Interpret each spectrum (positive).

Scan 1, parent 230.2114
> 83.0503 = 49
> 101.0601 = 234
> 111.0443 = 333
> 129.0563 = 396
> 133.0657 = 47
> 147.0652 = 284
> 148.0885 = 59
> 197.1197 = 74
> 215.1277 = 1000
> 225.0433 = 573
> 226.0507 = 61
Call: Tentative composition C13H28NO2+. Much of the strong signal is not assigned to this ion. Observed at 3.7 min.

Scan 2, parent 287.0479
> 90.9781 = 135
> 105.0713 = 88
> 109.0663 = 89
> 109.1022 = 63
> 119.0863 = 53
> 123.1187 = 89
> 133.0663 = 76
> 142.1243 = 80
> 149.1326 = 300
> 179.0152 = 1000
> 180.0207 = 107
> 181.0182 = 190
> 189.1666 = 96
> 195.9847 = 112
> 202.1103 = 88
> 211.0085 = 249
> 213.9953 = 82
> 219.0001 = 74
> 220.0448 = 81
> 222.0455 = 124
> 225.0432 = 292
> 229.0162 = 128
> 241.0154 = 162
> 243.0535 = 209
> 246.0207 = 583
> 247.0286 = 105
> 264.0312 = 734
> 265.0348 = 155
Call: Probably not a sample metabolite as such: iron adduct ion, FeC13H15N2O2+. Observed at 3.7 min.

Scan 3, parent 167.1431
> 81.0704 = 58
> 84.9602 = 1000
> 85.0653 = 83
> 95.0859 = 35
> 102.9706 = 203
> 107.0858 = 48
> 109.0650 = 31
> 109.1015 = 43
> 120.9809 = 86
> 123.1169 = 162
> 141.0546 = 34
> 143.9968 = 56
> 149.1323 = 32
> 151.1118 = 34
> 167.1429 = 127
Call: Ion formula C11H19O+; adduct and structure open. Much of the strong signal is not assigned to this ion. Observed at 3.7 min.

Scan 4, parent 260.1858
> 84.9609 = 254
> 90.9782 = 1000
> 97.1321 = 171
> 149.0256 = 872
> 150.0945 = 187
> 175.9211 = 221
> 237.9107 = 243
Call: Tentative composition C13H26NO4+. The call may need more than this one scan. Much of the strong signal is not assigned to this ion. Observed at 3.8 min.

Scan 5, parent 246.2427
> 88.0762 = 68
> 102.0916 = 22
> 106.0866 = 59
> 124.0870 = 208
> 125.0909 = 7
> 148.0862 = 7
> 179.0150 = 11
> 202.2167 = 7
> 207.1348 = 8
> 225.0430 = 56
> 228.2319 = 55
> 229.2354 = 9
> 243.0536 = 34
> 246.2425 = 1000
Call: Ion formula C14H32NO2+; adduct and structure open. Observed at 3.7 min.

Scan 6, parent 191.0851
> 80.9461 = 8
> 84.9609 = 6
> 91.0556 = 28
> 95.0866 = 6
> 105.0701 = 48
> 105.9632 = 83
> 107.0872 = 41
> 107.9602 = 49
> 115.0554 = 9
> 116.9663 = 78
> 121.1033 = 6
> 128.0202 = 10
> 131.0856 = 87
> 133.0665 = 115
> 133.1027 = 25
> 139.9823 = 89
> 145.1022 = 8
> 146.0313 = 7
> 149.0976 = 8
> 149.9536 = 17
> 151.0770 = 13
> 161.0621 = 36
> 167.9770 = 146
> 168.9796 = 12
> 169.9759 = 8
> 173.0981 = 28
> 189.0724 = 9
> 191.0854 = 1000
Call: Tentative composition C15H11+. Possibly formed in the source. Observed at 3.8 min.

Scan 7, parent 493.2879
> 84.0813 = 71 (C5H10N+)
> 184.1470 = 31
> 184.1694 = 1000 (C11H22NO+)
> 185.1729 = 126
> 493.2877 = 163 (precursor)
Call: Tentative composition C24H42N2NaO7+. Another ion of the same compound would help confirm this. Observed at 3.7 min.

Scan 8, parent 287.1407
> 79.0555 = 44
> 90.9781 = 159
> 107.0871 = 53
> 123.1186 = 37
> 124.0886 = 58
> 165.1158 = 68
> 166.0996 = 46
> 175.0154 = 1000 (C6H8O4P+ loss of C8H16)
> 176.0213 = 67
> 220.9380 = 51
> 231.0779 = 296 (C10H16O4P+ loss of C4H8)
> 232.0851 = 46
Call: Tentative composition C14H24O4P+. Observed at 3.9 min.
Chance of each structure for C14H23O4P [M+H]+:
- 0.38 dibutyl phenyl phosphate, CCCCOP(=O)(OCCCC)Oc1ccccc1
- 0.62 none of these

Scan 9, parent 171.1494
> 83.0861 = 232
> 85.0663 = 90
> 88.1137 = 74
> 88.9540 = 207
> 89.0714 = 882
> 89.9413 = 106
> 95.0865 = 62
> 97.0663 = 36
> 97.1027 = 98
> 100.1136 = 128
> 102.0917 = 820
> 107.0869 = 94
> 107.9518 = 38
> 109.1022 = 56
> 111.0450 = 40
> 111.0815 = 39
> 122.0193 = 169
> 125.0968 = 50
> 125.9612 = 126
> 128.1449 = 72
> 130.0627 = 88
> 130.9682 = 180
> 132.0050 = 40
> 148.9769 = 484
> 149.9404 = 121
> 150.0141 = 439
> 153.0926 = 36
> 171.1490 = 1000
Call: Ion C9H19N2O+, likely [M+H]+ of C9H18N2O; structure open. Observed at 4.0 min.

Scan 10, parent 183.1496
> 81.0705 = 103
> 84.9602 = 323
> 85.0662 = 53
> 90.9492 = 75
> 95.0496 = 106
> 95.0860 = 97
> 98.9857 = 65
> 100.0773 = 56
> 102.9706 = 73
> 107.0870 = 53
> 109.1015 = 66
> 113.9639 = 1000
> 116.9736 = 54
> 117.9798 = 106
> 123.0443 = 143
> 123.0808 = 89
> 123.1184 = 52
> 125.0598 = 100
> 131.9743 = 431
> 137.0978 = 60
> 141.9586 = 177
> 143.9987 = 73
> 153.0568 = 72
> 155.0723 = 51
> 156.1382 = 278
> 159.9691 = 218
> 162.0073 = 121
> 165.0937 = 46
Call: Tentative composition C10H19N2O+. The call may need more than this one scan. Much of the strong signal is not assigned to this ion. Observed at 3.9 min.

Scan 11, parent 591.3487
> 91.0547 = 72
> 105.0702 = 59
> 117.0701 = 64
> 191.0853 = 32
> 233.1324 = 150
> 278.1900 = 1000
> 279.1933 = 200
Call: Small ions: 117.0701 C9H9+, 105.0702 C8H9+, 91.0547 C7H7+. Candidate ion formulas, none certain: C28H51N2O11+ (89% of fragment height). Observed at 3.8 min.

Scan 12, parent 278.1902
> 84.0812 = 95 (C5H10N+ loss of C15H14)
> 91.0546 = 398 (C7H7+ loss of C13H17N)
> 92.0579 = 34
> 105.0701 = 337 (C8H9+ loss of C12H15N)
> 106.0734 = 34
> 117.0699 = 311 (C9H9+ loss of C11H15N)
> 118.0733 = 36
> 129.0697 = 34 (C10H9+ loss of C10H15N)
> 141.0696 = 15
> 155.0853 = 99 (C12H11+ loss of C8H13N)
> 156.0885 = 15
> 178.0774 = 32
> 179.0851 = 41 (C14H11+ loss of C6H13N)
> 191.0852 = 165 (C15H11+ loss of C5H13N)
> 192.0889 = 34
> 193.1010 = 17
> 204.0930 = 21
> 205.1008 = 75 (C16H13+ loss of C4H11N)
> 206.1040 = 16
> 218.1086 = 81 (C17H14+•)
> 219.1122 = 17
> 233.1321 = 468
> 234.1354 = 115
> 278.1898 = 1000 (precursor)
Call: Ion formula C20H24N+; adduct and structure open. Class: Dibenzocycloheptenes. Observed at 3.8 min.

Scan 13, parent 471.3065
> 81.0704 = 65 (C6H9+)
> 84.0449 = 81 (C4H6NO+)
> 84.0812 = 27 (C5H10N+)
> 85.0653 = 47 (C5H9O+)
> 86.0605 = 22 (C4H8NO+)
> 122.1090 = 25
> 123.1169 = 208 (C9H15+)
> 124.1205 = 20
> 125.0961 = 35 (C8H13O+)
> 145.0494 = 69 (C6H9O4+)
> 162.0759 = 120 (C6H12NO4+)
> 170.1178 = 18
> 184.1693 = 63 (C11H22NO+)
> 202.1071 = 378 (C9H16NO4+)
> 203.1109 = 48
> 284.1850 = 41
> 302.1956 = 56
> 324.2165 = 219
> 325.2200 = 53
> 331.1855 = 127
> 332.1891 = 23
> 371.2172 = 548 (C18H31N2O6+ loss of C6H12O)
> 372.2202 = 139
> 373.2229 = 18
> 424.3052 = 56
> 471.3060 = 1000 (precursor)
Call: Tentative composition C24H43N2O7+. Observed at 3.7 min.

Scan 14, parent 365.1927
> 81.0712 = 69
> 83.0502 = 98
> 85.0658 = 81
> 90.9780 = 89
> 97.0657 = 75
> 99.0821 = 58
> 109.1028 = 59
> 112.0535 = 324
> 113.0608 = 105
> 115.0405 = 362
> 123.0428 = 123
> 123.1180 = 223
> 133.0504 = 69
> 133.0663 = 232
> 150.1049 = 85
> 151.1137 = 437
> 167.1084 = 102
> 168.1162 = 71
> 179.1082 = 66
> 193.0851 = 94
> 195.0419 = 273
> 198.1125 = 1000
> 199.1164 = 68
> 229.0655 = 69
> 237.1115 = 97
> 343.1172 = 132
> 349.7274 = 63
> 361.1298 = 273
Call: Small ions: 97.0657 C6H9O+. Observed at 3.7 min.

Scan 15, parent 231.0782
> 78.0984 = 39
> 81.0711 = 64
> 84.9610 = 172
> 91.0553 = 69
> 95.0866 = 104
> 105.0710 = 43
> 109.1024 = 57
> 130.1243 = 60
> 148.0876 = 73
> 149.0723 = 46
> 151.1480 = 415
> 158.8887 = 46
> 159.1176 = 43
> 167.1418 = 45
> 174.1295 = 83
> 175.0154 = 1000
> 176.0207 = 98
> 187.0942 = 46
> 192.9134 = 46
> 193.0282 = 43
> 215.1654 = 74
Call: Losses from the precursor: C4H8 to 175.0154. Observed at 3.9 min.

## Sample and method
Organism: Homo sapiens
Acquired on: Q Exactive
Preparation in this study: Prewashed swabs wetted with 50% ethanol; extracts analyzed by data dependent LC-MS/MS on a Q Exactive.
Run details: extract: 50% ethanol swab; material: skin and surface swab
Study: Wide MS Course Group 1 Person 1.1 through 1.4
